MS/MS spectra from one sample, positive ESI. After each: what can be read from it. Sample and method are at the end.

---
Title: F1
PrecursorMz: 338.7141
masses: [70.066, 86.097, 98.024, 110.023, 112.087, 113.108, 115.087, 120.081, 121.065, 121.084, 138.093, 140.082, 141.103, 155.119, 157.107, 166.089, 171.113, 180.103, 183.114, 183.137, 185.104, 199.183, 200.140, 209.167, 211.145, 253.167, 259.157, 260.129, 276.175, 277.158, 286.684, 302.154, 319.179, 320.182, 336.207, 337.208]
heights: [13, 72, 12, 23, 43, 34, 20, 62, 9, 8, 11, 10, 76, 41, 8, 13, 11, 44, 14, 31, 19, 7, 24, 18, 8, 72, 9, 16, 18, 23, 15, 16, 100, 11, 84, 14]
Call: Fragments with one fitting formula: 115.087 C5H11N2O+, 113.108 C6H13N2+, 110.023 C5H4NO2+, 98.024 C4H4NO2+. RT 224 s.

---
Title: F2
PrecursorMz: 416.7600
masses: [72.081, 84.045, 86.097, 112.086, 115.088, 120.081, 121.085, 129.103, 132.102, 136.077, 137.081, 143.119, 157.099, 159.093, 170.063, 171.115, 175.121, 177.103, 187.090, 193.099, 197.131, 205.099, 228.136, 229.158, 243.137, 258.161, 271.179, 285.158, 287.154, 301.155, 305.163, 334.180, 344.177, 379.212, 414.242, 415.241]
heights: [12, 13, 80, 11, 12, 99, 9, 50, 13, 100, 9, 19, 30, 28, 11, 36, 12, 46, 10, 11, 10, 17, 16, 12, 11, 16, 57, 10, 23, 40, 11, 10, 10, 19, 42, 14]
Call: Fragments with one fitting formula: 86.097 C5H12N+, 72.081 C4H10N+. Often a marker: 86.097 (leucine or isoleucine immonium); isomers are possible. RT 225 s.

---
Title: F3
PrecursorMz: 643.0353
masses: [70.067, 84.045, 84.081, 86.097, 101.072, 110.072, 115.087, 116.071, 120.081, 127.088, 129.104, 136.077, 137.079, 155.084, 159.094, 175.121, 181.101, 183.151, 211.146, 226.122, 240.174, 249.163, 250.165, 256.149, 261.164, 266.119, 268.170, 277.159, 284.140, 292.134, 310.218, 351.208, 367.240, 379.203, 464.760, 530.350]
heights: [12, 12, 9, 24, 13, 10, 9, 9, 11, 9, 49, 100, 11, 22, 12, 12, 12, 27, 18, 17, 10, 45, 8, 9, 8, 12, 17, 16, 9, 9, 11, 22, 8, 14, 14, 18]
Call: Fragments with one fitting formula: 84.081 C5H10N+, 84.045 C4H6NO+. RT 227 s.

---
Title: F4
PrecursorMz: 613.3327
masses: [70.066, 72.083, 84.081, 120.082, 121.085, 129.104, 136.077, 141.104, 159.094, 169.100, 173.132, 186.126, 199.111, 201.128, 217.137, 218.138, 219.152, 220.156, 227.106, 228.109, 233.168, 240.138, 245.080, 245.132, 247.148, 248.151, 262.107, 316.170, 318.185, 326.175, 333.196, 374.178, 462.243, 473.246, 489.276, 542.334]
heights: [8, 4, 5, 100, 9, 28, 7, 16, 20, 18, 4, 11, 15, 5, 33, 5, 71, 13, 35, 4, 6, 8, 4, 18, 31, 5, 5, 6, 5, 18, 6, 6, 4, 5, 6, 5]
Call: Fragments with one fitting formula: 169.100 C13H13+, 84.081 C5H10N+, 70.066 C4H8N+. RT 227 s.

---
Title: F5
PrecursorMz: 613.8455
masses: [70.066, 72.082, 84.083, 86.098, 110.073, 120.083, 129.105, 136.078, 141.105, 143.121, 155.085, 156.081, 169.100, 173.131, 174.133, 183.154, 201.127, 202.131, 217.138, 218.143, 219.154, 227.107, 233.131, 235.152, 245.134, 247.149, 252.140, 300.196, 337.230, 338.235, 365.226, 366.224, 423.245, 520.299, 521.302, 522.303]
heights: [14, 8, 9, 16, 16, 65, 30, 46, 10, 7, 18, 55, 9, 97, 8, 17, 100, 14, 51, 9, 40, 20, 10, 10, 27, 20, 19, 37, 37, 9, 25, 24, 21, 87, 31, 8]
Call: Fragments with one fitting formula: 173.131 C13H17+, 169.100 C13H13+, 155.085 C12H11+. RT 230 s.

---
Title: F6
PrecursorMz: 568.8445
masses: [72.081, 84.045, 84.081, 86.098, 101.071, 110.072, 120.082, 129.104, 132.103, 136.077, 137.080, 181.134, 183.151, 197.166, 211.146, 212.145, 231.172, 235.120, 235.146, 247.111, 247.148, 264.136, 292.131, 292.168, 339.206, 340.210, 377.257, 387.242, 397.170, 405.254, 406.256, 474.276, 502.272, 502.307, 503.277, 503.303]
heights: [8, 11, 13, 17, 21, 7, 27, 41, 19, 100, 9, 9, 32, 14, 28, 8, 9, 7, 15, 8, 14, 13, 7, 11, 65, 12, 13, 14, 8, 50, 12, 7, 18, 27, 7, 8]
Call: Fragments with one fitting formula: 101.071 C4H9N2O+, 84.081 C5H10N+, 84.045 C4H6NO+, 72.081 C4H10N+. RT 231 s.

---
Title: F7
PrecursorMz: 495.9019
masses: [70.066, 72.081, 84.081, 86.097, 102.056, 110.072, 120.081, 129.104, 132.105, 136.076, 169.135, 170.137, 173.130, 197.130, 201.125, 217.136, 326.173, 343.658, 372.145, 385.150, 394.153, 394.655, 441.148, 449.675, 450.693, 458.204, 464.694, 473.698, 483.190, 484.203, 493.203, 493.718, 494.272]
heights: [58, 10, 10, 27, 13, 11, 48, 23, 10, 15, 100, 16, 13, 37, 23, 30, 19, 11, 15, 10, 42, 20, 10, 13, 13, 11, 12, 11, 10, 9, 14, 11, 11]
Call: Fragments with one fitting formula: 86.097 C5H12N+, 84.081 C5H10N+, 72.081 C4H10N+, 70.066 C4H8N+. Often a marker: 86.097 (leucine or isoleucine immonium), 70.066 (proline immonium); isomers are possible. RT 232 s.

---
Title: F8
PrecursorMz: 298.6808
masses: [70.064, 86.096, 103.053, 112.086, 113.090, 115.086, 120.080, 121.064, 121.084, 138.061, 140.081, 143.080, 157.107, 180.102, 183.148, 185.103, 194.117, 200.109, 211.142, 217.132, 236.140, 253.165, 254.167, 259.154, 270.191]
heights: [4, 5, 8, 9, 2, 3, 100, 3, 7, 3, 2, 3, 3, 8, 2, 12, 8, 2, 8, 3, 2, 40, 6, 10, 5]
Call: Fragments with one fitting formula: 86.096 C5H12N+. RT 233 s.

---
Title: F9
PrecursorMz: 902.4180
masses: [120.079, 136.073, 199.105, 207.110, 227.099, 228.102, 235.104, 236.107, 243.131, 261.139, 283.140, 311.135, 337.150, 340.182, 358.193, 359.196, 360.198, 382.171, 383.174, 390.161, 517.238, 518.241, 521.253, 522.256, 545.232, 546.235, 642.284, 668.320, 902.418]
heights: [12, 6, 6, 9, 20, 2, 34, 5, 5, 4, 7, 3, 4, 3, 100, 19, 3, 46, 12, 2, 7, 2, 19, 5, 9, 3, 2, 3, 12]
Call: Ion C46H60N7O12+, likely [M+H]+ of C46H59N7O12; structure open. This scan alone may not settle the call. RT 235 s.
Chance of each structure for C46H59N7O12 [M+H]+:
32% CC(C)CC(NC(=O)C(CCC(=O)O)NC(=O)C1CCCN1C(=O)C(Cc1ccc(O)cc1)NC(=O)C(Cc1ccccc1)NC(=O)C(Cc1ccc(O)cc1)NC(=O)C(C)N)C(=O)O
68% none of these
Peaks:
207.110: C11H15N2O2+
227.099: C10H15N2O4+
235.104: C12H15N2O3+
243.131: C11H19N2O4+
283.140: C17H19N2O2+
902.418: C46H60N7O12+ precursor

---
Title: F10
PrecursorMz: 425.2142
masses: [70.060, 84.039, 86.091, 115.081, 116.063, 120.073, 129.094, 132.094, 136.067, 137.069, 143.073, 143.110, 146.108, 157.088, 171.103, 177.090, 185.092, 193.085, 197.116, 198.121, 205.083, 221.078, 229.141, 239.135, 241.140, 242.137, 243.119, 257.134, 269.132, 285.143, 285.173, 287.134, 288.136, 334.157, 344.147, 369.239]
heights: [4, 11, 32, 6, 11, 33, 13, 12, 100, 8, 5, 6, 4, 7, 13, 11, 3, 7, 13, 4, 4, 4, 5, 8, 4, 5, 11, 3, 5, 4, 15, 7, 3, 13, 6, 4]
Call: Tentative composition C21H30N4NaO4+. Another ion of the same compound would help confirm this. Some main peaks are unassigned, so the spectrum may be mixed. RT 237 s.

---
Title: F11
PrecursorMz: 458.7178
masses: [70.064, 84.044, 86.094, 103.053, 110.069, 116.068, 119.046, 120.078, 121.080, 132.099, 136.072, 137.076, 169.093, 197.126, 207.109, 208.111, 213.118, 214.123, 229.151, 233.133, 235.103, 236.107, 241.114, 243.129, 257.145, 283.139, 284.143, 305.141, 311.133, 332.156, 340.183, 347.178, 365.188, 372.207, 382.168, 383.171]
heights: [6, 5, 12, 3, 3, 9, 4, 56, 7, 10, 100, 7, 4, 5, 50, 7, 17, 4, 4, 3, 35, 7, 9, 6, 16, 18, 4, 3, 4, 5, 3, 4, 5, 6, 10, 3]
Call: Fragments with one fitting formula: 116.068 C5H10NO2+, 86.094 C5H12N+, 70.064 C4H8N+. RT 246 s.

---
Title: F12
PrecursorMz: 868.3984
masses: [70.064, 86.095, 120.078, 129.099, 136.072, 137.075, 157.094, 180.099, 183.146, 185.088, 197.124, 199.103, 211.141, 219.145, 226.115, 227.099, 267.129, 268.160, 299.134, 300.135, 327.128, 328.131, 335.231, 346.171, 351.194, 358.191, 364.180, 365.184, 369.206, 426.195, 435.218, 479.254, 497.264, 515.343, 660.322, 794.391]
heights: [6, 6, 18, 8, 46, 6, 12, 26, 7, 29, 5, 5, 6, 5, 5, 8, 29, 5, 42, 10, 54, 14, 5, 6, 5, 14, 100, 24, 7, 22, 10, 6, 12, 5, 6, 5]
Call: Fragments with one fitting formula: 86.095 C5H12N+, 70.064 C4H8N+. RT 249 s.

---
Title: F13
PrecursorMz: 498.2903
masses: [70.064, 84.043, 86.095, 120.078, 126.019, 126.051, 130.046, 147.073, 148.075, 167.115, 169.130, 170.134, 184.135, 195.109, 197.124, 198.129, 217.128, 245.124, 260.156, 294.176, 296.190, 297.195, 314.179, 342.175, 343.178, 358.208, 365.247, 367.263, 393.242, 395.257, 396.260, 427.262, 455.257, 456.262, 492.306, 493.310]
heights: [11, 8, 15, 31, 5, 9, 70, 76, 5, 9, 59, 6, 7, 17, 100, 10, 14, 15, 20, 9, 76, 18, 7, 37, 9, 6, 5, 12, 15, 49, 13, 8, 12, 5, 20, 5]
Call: Fragments with one fitting formula: 86.095 C5H12N+, 70.064 C4H8N+. RT 250 s.

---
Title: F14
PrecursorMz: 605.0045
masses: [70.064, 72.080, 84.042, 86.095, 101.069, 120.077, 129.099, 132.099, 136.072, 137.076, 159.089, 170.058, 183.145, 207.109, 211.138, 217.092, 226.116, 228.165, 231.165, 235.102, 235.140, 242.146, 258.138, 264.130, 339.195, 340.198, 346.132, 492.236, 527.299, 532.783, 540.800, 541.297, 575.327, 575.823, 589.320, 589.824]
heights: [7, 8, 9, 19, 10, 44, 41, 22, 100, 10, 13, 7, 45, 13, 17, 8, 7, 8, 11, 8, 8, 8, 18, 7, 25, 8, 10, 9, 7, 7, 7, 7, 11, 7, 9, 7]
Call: Fragments with one fitting formula: 101.069 C4H9N2O+, 86.095 C5H12N+, 72.080 C4H10N+, 70.064 C4H8N+. Often a marker: 86.095 (leucine or isoleucine immonium); isomers are possible. RT 250 s.

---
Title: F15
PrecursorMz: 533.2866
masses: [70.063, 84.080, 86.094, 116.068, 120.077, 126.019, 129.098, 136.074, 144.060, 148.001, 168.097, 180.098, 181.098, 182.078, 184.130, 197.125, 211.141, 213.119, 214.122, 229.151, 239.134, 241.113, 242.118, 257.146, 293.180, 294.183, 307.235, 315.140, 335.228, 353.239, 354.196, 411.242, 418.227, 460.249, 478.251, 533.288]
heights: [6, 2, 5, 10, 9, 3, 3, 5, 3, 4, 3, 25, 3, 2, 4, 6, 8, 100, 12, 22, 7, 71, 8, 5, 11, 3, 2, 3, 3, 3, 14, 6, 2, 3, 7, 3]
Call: Fragments with one fitting formula: 86.094 C5H12N+, 70.063 C4H8N+. RT 251 s.

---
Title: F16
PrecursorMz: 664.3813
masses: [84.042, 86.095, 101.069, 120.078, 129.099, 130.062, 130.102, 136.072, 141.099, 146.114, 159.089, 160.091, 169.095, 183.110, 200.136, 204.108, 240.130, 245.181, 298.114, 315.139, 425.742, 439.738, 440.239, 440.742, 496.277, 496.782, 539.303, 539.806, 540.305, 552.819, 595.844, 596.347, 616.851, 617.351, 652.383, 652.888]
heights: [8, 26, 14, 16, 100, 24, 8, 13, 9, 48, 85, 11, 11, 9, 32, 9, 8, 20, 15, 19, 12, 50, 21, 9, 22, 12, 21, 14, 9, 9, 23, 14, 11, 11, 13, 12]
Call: Fragments with one fitting formula: 101.069 C4H9N2O+, 86.095 C5H12N+. Often a marker: 86.095 (leucine or isoleucine immonium); isomers are possible. RT 252 s.

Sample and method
Organism: Mus musculus
Instrument: impact
Run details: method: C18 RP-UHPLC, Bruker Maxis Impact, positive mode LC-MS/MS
Tags: GNPS, Metabolomics, mus musculus
